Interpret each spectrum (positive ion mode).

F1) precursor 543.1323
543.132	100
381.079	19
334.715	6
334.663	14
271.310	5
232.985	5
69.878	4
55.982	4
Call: Ion formula C21H28NaO15+; adduct and structure open. This scan alone may not settle the call. Observed at 1.8 min.

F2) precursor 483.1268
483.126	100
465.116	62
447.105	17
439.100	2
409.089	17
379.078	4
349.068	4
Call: Best ion formula, uncertain: C25H23O10+. May be an in-source fragment. Observed at 5.1 min.

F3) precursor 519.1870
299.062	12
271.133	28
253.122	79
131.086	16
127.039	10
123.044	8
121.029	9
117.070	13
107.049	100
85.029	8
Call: Best ion formula, uncertain: C26H31O11+. Confidence 0.80. Observed at 5.9 min.
Annotated peaks: 299.062 = C9H15O11+ | 271.133 = C17H19O3+ | 253.122 = C17H17O2+ | 131.086 = C10H11+ | 127.039 = C6H7O3+ | 123.044 = C7H7O2+ | 121.029 = C7H5O2+ | 117.070 = C9H9+ | 107.049 = C7H7O+ | 85.029 = C4H5O2+

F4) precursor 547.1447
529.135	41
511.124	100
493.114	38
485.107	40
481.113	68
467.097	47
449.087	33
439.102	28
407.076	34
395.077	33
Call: C26H27O13+; most likely C26H26O13 as [M+H]+. No structure assigned. Class: Flavonoids. Confidence 0.88. Observed at 4.4 min.
Annotated peaks: 529.135 = C26H25O12+ (loss of H2O) | 511.124 = C26H23O11+ (loss of 2 H2O) | 493.114 = C26H21O10+ (loss of 3 H2O) | 485.107 = C24H21O11+ (loss of C2H6O2) | 481.113 = C25H21O10+ (loss of CH6O3) | 467.097 = C24H19O10+ (loss of C2H8O3) | 449.087 = C24H17O9+ (loss of C2H10O4) | 439.102 = C23H19O9+ (loss of C3H8O4) | 395.077 = C21H15O8+ (loss of C5H12O5)
Ranked candidates for C26H28O14 [M+H-H2O]+: Schaftoside, O=c1cc(-c2ccc(O)cc2)oc2c(C3OCC(O)C(O)C3O)c(O)c(C3OC(CO)C(O)C(O)C3O)c(O)c12 0.09 | Isoschaftoside, O=c1cc(-c2ccc(O)cc2)oc2c(C3OC(CO)C(O)C(O)C3O)c(O)c(C3OCC(O)C(O)C3O)c(O)c12 0.04 | none of these 0.87

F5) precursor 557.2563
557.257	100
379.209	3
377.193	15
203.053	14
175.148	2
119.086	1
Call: [M+Na]+ of C25H42O12; a weak lead is CC1=C(C=CC(C)OC2OC(CO)C(O)C(O)C2O)C(C)(C)CC(OC2OC(CO)C(O)C(O)C2O)C1 or something close to it. Class: Prenol lipids. Confidence 0.61. Observed at 3.8 min.
Annotated peaks: 557.257 = C25H42NaO12+ (precursor) | 379.209 = C19H32NaO6+ (loss of C6H10O6) | 377.193 = C19H30NaO6+ (loss of C6H12O6) | 203.053 = C6H12NaO6+ | 175.148 = C13H19+
Ranked candidates for C25H42O12 [M+Na]+: CC1=C(C=CC(C)OC2OC(CO)C(O)C(O)C2O)C(C)(C)CC(OC2OC(CO)C(O)C(O)C2O)C1 0.61 | none of these 0.39

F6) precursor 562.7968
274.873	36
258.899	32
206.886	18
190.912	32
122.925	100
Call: Reads as inorganic or metal-containing ion. Confidence 0.80. Observed at 1.8 min.

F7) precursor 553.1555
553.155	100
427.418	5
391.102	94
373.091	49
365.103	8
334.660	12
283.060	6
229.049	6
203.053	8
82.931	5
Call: Best ion formula, uncertain: C25H29O14+. This scan alone may not settle the call. Confidence 0.70. Observed at 1.9 min.
Annotated peaks: 553.155 = C25H29O14+ (precursor) | 391.102 = C19H19O9+ (loss of C6H10O5) | 373.091 = C19H17O8+ (loss of C6H12O6) | 283.060 = C16H11O5+ | 229.049 = C13H9O4+
Ranked candidates for C25H28O14 [M+H]+: 6-Hydroxymyricetin 3,6,3',5'-tetramethyl ether 7-glucoside, COc1cc(-c2oc3cc(OC4OC(CO)C(O)C(O)C4O)c(OC)c(O)c3c(=O)c2OC)cc(OC)c1O 0.12 | COc1cc(OC2OC(CO)C(O)C(O)C2O)c2c(c1)OC1C(O)Oc3cc(OC)c(OC)cc3C1(O)C2=O 0.09 | none of these 0.79

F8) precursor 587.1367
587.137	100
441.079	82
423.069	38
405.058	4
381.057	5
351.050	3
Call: [M+Na]+ of C26H28O14; a weak lead is 6-C-[2-O-rhamnopyranosyl-(1''->2')]-xylopyranosylluteolin, CC1OC(OC2C(c3c(O)cc4oc(-c5ccc(O)c(O)c5)cc(=O)c4c3O)OCC(O)C2O)C(O)C(O)C1O or something close to it. Class: Flavonoids. Confidence 0.52. Observed at 4.4 min.
Annotated peaks: 587.137 = C26H28NaO14+ (precursor) | 441.079 = C20H18NaO10+ (loss of C6H10O4) | 423.069 = C20H16NaO9+ (loss of C6H12O5) | 405.058 = C20H14NaO8+ (loss of C6H14O6) | 381.057 = C18H14NaO8+

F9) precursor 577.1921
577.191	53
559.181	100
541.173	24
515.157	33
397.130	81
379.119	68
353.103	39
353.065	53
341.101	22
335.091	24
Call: [M+H]+ of C28H32O13; a weak lead is diandraflavone, COc1cc2oc(-c3ccc(OC4OC(CO)C(O)C(O)C4O)cc3)cc(=O)c2c(O)c1C1CC(O)C(O)C(C)O1 or something close to it. Confidence 0.50. Observed at 4.4 min.
Annotated peaks: 577.191 = C28H33O13+ (precursor) | 559.181 = C28H31O12+ (loss of H2O) | 541.173 = C28H29O11+ (loss of 2 H2O) | 515.157 = C26H27O11+ (loss of C2H6O2) | 397.130 = C22H21O7+ (loss of C6H12O6) | 379.119 = C22H19O6+ (loss of C6H14O7) | 353.103 = C20H17O6+ | 353.065 = C19H13O7+ | 341.101 = C19H17O6+ | 335.091 = C20H15O5+

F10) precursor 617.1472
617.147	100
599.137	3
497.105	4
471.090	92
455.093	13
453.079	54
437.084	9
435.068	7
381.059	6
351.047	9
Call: [M+Na]+ of C27H30O15; probably 2''-O-rhamnosylisoorietin, CC1OC(OC2C(c3c(O)cc4oc(-c5ccc(O)c(O)c5)cc(=O)c4c3O)OC(CO)C(O)C2O)C(O)C(O)C1O or a near isomer. Confidence 0.88. Observed at 4.0 min.
Annotated peaks: 617.147 = C27H30NaO15+ (precursor) | 497.105 = C23H22NaO11+ (loss of C4H8O4) | 471.090 = C21H20NaO11+ (loss of C6H10O4) | 453.079 = C21H18NaO10+ (loss of C6H12O5) | 437.084 = C21H18NaO9+ (loss of C6H12O6) | 435.068 = C21H16NaO9+ (loss of C6H14O6) | 351.047 = C17H12NaO7+
Ranked candidates for C27H30O15 [M+Na]+: 2''-O-rhamnosylisoorietin, CC1OC(OC2C(c3c(O)cc4oc(-c5ccc(O)c(O)c5)cc(=O)c4c3O)OC(CO)C(O)C2O)C(O)C(O)C1O 0.26 | Orientin 2''-O-rhamnoside, CC1OC(OC2C(c3c(O)cc(O)c4c(=O)cc(-c5ccc(O)c(O)c5)oc34)OC(CO)C(O)C2O)C(O)C(O)C1O 0.06 | CC1OC(OC2C(c3c(O)cc(O)c4c(=O)c(O)c(-c5ccc(O)cc5)oc34)OC(CO)C(O)C2O)C(O)C(O)C1O 0.03 | none of these 0.65

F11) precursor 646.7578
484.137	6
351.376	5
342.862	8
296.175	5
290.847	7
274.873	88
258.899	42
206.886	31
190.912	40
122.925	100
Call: Reads as inorganic or metal-containing ion. Confidence 0.80. Observed at 1.8 min.

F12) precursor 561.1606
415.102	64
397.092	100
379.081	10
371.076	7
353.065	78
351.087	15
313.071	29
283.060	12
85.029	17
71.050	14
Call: [M+H]+ of C27H28O13; probably cassiaoccidentalin A, CC1OC(c2c(O)cc3oc(-c4ccc(O)cc4)cc(=O)c3c2O)C(OC2OC(C)C(O)C(O)C2O)C(=O)C1O or a near isomer. Class: Flavonoids. Confidence 0.86. Observed at 5.1 min.
Annotated peaks: 415.102 = C21H19O9+ (loss of C6H10O4) | 397.092 = C21H17O8+ (loss of C6H12O5) | 379.081 = C21H15O7+ (loss of C6H14O6) | 371.076 = C19H15O8+ (loss of C8H14O5) | 353.065 = C19H13O7+ | 351.087 = C20H15O6+ | 313.071 = C17H13O6+ | 283.060 = C16H11O5+ | 85.029 = C4H5O2+ | 71.050 = C4H7O+

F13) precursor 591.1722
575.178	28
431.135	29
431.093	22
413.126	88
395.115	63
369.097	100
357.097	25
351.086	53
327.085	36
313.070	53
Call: Best ion formula, uncertain: C28H31O14+. Confidence 0.83. Observed at 4.6 min.
Annotated peaks: 431.135 = C22H23O9+ (loss of C6H8O5) | 413.126 = C22H21O8+ (loss of C6H10O6) | 369.097 = C20H17O7+ | 357.097 = C19H17O7+ | 351.086 = C20H15O6+ | 327.085 = C18H15O6+ | 313.070 = C17H13O6+
Ranked candidates for C28H30O14 [M+H]+: Acetylgaertneroside, COC(=O)C1=COC(OC2OC(COC(C)=O)C(O)C(O)C2O)C2C1C=CC21C=C(C(O)c2ccc(O)cc2)C(=O)O1 0.15 | none of these 0.85

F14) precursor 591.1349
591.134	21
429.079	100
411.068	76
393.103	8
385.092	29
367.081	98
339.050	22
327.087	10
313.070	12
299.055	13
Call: Ion formula C27H27O15+; adduct and structure open. This scan alone may not settle the call. Observed at 5.0 min.

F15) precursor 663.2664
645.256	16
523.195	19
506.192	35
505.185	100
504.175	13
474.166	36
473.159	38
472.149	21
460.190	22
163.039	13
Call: Best ion formula, uncertain: C34H39N4O10+. Confidence 0.50. Observed at 5.2 min.
Annotated peaks: 645.256 = C34H37N4O9+ (loss of H2O) | 523.195 = C29H31O9+ (loss of C5H8N4O) | 506.192 = C27H28N3O7+ (loss of C7H11NO3) | 474.166 = C26H24N3O6+ (loss of C8H15NO4) | 473.159 = C28H25O7+ (loss of C6H14N4O3) | 472.149 = C26H22N3O6+ (loss of C8H17NO4) | 460.190 = C31H26NO3+ | 163.039 = C9H7O3+

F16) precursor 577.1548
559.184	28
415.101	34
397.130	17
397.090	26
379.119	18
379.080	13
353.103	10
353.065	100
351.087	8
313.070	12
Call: C27H29O14+; most likely C27H28O14 as [M+H]+. No structure assigned. Class: Flavonoids. Confidence 0.80. Observed at 4.4 min.
Annotated peaks: 397.130 = C22H21O7+ (loss of C5H8O7) | 397.090 = C21H17O8+ (loss of C6H12O6) | 379.119 = C22H19O6+ (loss of C5H10O8) | 379.080 = C21H15O7+ (loss of C6H14O7) | 353.103 = C20H17O6+ | 353.065 = C19H13O7+ | 351.087 = C20H15O6+ | 313.070 = C17H13O6+

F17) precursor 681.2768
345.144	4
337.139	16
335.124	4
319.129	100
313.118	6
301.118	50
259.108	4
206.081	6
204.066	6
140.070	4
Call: Candidate ion formulas, none certain: C34H41N4O11+ (score 0.17, explains 100%). Observed at 4.3 min.

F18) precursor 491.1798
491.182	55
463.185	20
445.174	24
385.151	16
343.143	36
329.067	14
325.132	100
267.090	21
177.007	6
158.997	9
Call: Neutral losses: CO to 463.185, CH2O2 to 445.174. Observed at 3.4 min.

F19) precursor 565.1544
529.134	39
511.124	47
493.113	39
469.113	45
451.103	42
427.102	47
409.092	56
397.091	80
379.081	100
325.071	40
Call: Ion formula C26H29O14+; adduct and structure open. Class: Flavonoids. Confidence 1.00. Observed at 4.1 min.
Annotated peaks: 529.134 = C26H25O12+ (loss of 2 H2O) | 511.124 = C26H23O11+ (loss of 3 H2O) | 493.113 = C26H21O10+ (loss of H8O4) | 469.113 = C24H21O10+ (loss of C2H8O4) | 451.103 = C24H19O9+ (loss of C2H10O5) | 427.102 = C22H19O9+ (loss of C4H10O5) | 397.091 = C21H17O8+ (loss of C5H12O6) | 325.071 = C18H13O6+

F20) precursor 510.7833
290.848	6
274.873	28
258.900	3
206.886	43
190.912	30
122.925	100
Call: Reads as inorganic or metal-containing ion. Confidence 0.80. Observed at 1.8 min.

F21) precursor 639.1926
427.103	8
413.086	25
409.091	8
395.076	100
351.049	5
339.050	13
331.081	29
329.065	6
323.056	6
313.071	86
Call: Best ion formula, uncertain: C29H35O16+. Confidence 0.83. Observed at 5.0 min.
Annotated peaks: 427.103 = C22H19O9+ | 413.086 = C21H17O9+ | 351.049 = C19H11O7+ | 339.050 = C18H11O7+ | 331.081 = C17H15O7+ | 329.065 = C17H13O7+ | 323.056 = C18H11O6+ | 313.071 = C17H13O6+

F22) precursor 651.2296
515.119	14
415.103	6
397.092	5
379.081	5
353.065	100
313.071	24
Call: Best ion formula, uncertain: C31H39O15+. This scan alone may not settle the call. Confidence 0.73. Observed at 5.9 min.
Annotated peaks: 415.103 = C21H19O9+ | 397.092 = C21H17O8+ | 353.065 = C19H13O7+ | 313.071 = C17H13O6+

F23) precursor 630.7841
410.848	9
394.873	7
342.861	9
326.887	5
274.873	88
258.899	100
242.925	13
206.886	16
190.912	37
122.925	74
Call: Reads as inorganic or metal-containing ion. Confidence 0.80. Observed at 1.8 min.

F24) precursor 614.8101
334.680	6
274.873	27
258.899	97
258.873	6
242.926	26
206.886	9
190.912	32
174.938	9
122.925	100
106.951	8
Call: Reads as inorganic or metal-containing ion. Confidence 0.80. Observed at 1.8 min.

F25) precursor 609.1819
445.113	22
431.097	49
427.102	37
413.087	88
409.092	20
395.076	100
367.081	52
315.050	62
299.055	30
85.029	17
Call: C28H33O15+; most likely C28H32O15 as [M+H]+. No structure assigned. Class: Flavonoids. Confidence 0.99. Observed at 5.0 min.
Annotated peaks: 445.113 = C22H21O10+ (loss of C6H12O5) | 431.097 = C21H19O10+ (loss of C7H14O5) | 427.102 = C22H19O9+ (loss of C6H14O6) | 413.087 = C21H17O9+ (loss of C7H16O6) | 367.081 = C20H15O7+ | 315.050 = C16H11O7+ | 299.055 = C16H11O6+ | 85.029 = C4H5O2+

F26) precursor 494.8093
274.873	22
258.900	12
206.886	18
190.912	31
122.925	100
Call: Reads as inorganic or metal-containing ion. Confidence 0.80. Observed at 1.8 min.

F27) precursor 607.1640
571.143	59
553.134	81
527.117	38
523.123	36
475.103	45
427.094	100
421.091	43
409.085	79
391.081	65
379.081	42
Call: C28H31O15+; most likely C28H30O15 as [M+H]+. No structure assigned. Class: Flavonoids. Confidence 0.93. Observed at 4.7 min.
Annotated peaks: 571.143 = C28H27O13+ (loss of 2 H2O) | 553.134 = C28H25O12+ (loss of 3 H2O) | 527.117 = C26H23O12+ (loss of C2H8O3) | 523.123 = C27H23O11+ (loss of CH8O4) | 475.103 = C26H19O9+ (loss of C2H12O6) | 379.081 = C21H15O7+
Ranked candidates for C28H30O15 [M+H]+: Vicenin-1 6''-O-acetate, CC(=O)OCC1OC(c2c(O)c(C3OCC(O)C(O)C3O)c(O)c3c(=O)cc(-c4ccc(O)cc4)oc23)C(O)C(O)C1O 0.26 | none of these 0.74

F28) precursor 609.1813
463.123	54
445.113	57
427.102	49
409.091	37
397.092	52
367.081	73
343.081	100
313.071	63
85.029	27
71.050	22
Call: [M+H]+ of C28H32O15; a weak lead is COc1cc(-c2cc(=O)c3c(O)c(C4OC(CO)C(O)C(O)C4OC4OC(C)C(O)C(O)C4O)c(O)cc3o2)ccc1O or something close to it. Class: Flavonoids. Confidence 0.53. Observed at 4.3 min.
Annotated peaks: 463.123 = C22H23O11+ (loss of C6H10O4) | 445.113 = C22H21O10+ (loss of C6H12O5) | 427.102 = C22H19O9+ (loss of C6H14O6) | 397.092 = C21H17O8+ | 367.081 = C20H15O7+ | 343.081 = C18H15O7+ | 313.071 = C17H13O6+ | 85.029 = C4H5O2+ | 71.050 = C4H7O+
Ranked candidates for C28H32O15 [M+H]+: COc1cc(-c2cc(=O)c3c(O)c(C4OC(CO)C(O)C(O)C4OC4OC(C)C(O)C(O)C4O)c(O)cc3o2)ccc1O 0.08 | COc1ccc(-c2cc(=O)c3c(O)c(C4OC(CO)C(O)C(O)C4OC4OC(C)C(O)C(O)C4O)c(O)cc3o2)cc1O (in silico) 0.05 | COc1cc2oc(-c3ccc(O)c(O)c3)cc(=O)c2c(O)c1C1OC(CO)C(O)C(O)C1OC1OC(C)C(O)C(O)C1O 0.03 | none of these 0.84

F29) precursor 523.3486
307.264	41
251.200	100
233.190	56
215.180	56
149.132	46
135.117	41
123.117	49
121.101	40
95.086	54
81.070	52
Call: Candidate ion formulas, none certain: C27H47N4O6+ (score 0.22, explains 100%). By mass alone: 149.132 C11H17+, 135.117 C10H15+, 123.117 C9H15+, 121.101 C9H13+, 95.086 C7H11+, 81.070 C6H9+. Observed at 5.0 min.

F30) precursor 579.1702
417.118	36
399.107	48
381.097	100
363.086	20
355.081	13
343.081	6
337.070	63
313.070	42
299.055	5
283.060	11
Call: [M+H]+ of C27H30O14; a weak lead is CC1OC(c2c(OC3OC(CO)C(O)C(O)C3O)cc3oc(-c4ccc(O)cc4)cc(=O)c3c2O)C(O)C(O)C1O or something close to it. Class: Flavonoids. Confidence 0.51. Observed at 4.4 min.
Annotated peaks: 417.118 = C21H21O9+ (loss of C6H10O5) | 399.107 = C21H19O8+ (loss of C6H12O6) | 381.097 = C21H17O7+ (loss of C6H14O7) | 355.081 = C19H15O7+ | 343.081 = C18H15O7+ | 337.070 = C19H13O6+ | 313.070 = C17H13O6+ | 299.055 = C16H11O6+ | 283.060 = C16H11O5+

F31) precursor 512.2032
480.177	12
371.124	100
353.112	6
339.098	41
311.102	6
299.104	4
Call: Best ion formula, uncertain: C23H34N3O8S+. This scan alone may not settle the call. Observed at 4.4 min.

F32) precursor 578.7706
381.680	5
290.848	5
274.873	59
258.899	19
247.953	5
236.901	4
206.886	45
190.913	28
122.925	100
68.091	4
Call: Reads as inorganic or metal-containing ion. Confidence 0.80. Observed at 1.8 min.

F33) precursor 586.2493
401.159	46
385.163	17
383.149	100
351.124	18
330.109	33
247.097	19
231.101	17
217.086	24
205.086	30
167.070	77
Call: C27H40NO13+; most likely C27H36O13 as [M+NH4]+. No structure assigned. Confidence 0.99. Observed at 4.2 min.
Annotated peaks: 330.109 = C18H18O6+• | 247.097 = C14H15O4+ | 231.101 = C14H15O3+ | 217.086 = C13H13O3+ | 205.086 = C12H13O3+ | 167.070 = C9H11O3+

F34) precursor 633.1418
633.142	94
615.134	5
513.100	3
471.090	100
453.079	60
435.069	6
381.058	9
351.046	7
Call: [M+Na]+ of C27H30O16; a weak lead is Lutonarin, O=c1cc(-c2ccc(O)c(O)c2)oc2cc(OC3OC(CO)C(O)C(O)C3O)c(C3OC(CO)C(O)C(O)C3O)c(O)c12 or something close to it. Class: Flavonoids. Confidence 0.53. Observed at 3.7 min.
Annotated peaks: 633.142 = C27H30NaO16+ (precursor) | 615.134 = C27H28NaO15+ (loss of H2O) | 471.090 = C21H20NaO11+ (loss of C6H10O5) | 453.079 = C21H18NaO10+ (loss of C6H12O6) | 435.069 = C21H16NaO9+ (loss of C6H14O7) | 381.058 = C18H14NaO8+ | 351.046 = C17H12NaO7+
Ranked candidates for C27H30O16 [M+Na]+: Lutonarin, O=c1cc(-c2ccc(O)c(O)c2)oc2cc(OC3OC(CO)C(O)C(O)C3O)c(C3OC(CO)C(O)C(O)C3O)c(O)c12 0.20 | Meloside L, O=c1cc(-c2ccc(O)c(O)c2)oc2cc(O)c(C3OC(CO)C(O)C(O)C3OC3OC(CO)C(O)C(O)C3O)c(O)c12 0.06 | 2''-O-Galactopyranosylorientin, O=c1cc(-c2ccc(O)c(O)c2)oc2c(C3OC(CO)C(O)C(O)C3OC3OC(CO)C(O)C(O)C3O)c(O)cc(O)c12 0.04 | none of these 0.70

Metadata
Species: Saccharum officinarum
MS platform: Orbitrap Fusion
Run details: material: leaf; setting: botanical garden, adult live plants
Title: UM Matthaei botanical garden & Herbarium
